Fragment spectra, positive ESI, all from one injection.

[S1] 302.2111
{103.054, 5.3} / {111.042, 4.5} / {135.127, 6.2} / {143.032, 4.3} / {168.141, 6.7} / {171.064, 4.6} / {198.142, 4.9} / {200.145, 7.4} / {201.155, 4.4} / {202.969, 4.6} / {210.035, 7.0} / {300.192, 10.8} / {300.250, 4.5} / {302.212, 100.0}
Tentative composition C19H28NO2+. Retention 224 s.

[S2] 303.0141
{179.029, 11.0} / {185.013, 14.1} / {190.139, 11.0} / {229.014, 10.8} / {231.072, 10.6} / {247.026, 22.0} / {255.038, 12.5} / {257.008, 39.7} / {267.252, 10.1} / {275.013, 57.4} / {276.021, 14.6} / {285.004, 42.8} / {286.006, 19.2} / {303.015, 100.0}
Mass differences fit H2O to 285.004, CH2O2 to 257.008, C2H2O3 to 229.014. C14H7O8+; most likely C14H6O8 as [M+H]+. No structure assigned. Retention 187 s.

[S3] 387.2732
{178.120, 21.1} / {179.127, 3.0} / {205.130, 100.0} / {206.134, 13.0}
Tentative composition C20H36N4NaO2+. A better scan would help confirm this. Retention 212 s.

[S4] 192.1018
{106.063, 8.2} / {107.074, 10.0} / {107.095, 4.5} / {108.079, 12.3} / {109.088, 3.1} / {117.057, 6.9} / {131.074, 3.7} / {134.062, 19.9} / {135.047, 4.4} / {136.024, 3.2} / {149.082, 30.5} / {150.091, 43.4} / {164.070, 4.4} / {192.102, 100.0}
Mass differences fit C2H2O to 150.091. The ion is C11H14NO2+. A better scan would help confirm this. Retention 144 s.

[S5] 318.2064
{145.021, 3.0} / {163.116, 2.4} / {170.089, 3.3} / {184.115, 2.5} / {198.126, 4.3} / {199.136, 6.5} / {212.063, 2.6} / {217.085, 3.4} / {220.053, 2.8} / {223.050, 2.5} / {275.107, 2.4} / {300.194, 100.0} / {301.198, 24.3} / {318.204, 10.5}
Tentative composition C19H28NO3+. A better scan would help confirm this. Estimated probability 0.62. Retention 205 s.

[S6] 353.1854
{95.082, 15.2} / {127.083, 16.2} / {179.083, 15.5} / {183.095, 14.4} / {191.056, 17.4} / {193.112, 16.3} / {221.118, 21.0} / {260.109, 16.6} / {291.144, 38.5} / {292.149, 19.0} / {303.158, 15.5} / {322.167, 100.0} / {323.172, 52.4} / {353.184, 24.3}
The ion is C21H25N2O3+. A better scan would help confirm this. Retention 186 s.

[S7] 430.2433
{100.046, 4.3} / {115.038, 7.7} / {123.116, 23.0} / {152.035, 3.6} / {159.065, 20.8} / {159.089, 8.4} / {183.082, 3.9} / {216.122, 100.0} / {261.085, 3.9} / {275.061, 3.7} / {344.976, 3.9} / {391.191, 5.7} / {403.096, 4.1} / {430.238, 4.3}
Tentative composition C21H36NO8+. A better scan would help confirm this. Estimated probability 0.79. Retention 197 s.

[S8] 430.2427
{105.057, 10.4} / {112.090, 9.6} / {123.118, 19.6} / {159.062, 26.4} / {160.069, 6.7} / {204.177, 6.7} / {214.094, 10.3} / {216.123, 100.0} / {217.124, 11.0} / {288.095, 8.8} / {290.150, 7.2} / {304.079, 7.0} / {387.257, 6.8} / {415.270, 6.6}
Tentative composition C21H36NO8+. A better scan would help confirm this. Estimated probability 0.80. Retention 198 s.

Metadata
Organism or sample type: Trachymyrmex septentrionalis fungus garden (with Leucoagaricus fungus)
Mass spectrometer: maXis
Run details: setting: North Carolina (colony collection site); extract: dichloromethane-methanol 2:1; health: healthy; latitude and longitude as deposited: 34.58 N, 78.45 W; material: fungus garden; method: UPLC C18 reversed phase, maXis Q-TOF, ESI positive
Dataset: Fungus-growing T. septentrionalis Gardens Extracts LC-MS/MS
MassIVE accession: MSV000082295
